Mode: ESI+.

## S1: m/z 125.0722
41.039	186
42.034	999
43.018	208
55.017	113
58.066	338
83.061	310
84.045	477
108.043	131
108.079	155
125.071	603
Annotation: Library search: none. Formula: undetermined. Low-mass fragments fit 84.045 C4H6NO+, 83.061 C4H7N2+, 55.017 C3H3O+, 43.018 C2H3O+, 42.034 C2H4N+, 41.039 C3H5+. Possible markers: 84.045 (glutamate or glutamine fragment).

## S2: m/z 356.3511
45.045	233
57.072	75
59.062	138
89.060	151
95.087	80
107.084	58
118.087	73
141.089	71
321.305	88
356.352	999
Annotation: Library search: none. Formula: undetermined. Low-mass fragments fit 118.087 C5H12NO2+, 89.060 C4H9O2+. Possible markers: 89.060 (polyethylene glycol unit).

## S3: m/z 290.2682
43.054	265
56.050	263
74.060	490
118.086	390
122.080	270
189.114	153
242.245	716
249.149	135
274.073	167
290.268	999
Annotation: Likely formula C16H35NO3 ([M+H]+, ion C16H36NO3+).

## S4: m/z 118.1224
44.050	490	C2H6N+ (loss of C4H10O)
45.034	319	C2H5O+ (loss of C4H11N)
46.065	41	C2H8N+ (loss of C4H8O)
58.066	742	C3H8N+ (loss of C3H8O)
59.073	999
72.081	518	C4H10N+ (loss of C2H6O)
74.097	103	C4H12N+ (loss of C2H4O)
100.112	425	C6H14N+ (loss of H2O)
118.123	94	C6H16NO+ (precursor)
Annotation: [M+H]+ of C6H15NO, probably N,N-Diethylethanolamine, CCN(CC)CCO. Likely class: Organonitrogen compounds.
Structure candidates for C6H15NO [M+H]+, most likely first: N,N-Diethylethanolamine, CCN(CC)CCO 0.80; none of these 0.20

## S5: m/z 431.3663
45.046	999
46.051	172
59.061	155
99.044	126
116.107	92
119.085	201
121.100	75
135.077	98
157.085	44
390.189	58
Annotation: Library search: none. Formula: undetermined. Low-mass fragments fit 119.085 C9H11+, 116.107 C6H14NO+, 59.061 C2H7N2+.

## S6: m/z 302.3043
43.054	53	C3H7+
57.033	154	C3H5O+
57.069	94	C4H9+
85.101	118	C6H13+
88.076	244	C4H10NO+
98.918	69
106.084	67
138.097	98
165.125	106
302.304	999	C18H40NO2+ (precursor)
Annotation: The ion is C18H40NO2+.
Structure candidates, most likely first: stearic acid, CCCCCCCCCCCCCCCCCC(=O)O as [M+NH4]+ 0.30; 2,2'-(Tetradecylimino)diethanol, CCCCCCCCCCCCCCN(CCO)CCO as [M+H]+ 0.17; none of these 0.53

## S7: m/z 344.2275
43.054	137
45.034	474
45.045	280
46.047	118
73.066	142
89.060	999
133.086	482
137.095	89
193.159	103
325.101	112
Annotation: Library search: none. Formula: undetermined. Low-mass fragments fit 89.060 C4H9O2+, 45.034 C2H5O+, 43.054 C3H7+. Possible markers: 89.060 (polyethylene glycol unit).

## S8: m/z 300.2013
45.034	552	C2H5O+
83.084	90
89.060	999	C4H9O2+ from *CCOCCO
133.085	254	C6H13O3+ from *CCOCCOCCO
211.191	79
220.171	116
238.182	108
240.091	76
258.109	85
283.170	69
Annotation: [M+NH4]+ of C12H26O7, probably Hexaethylene glycol, OCCOCCOCCOCCOCCOCCO.
Structure candidates for C12H26O7 [M+NH4]+, most likely first: Hexaethylene glycol, OCCOCCOCCOCCOCCOCCO 0.88; none of these 0.12

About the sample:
Organism or sample type: Homo sapiens
Instrument: 6545 Q-TOF LC/MS
Study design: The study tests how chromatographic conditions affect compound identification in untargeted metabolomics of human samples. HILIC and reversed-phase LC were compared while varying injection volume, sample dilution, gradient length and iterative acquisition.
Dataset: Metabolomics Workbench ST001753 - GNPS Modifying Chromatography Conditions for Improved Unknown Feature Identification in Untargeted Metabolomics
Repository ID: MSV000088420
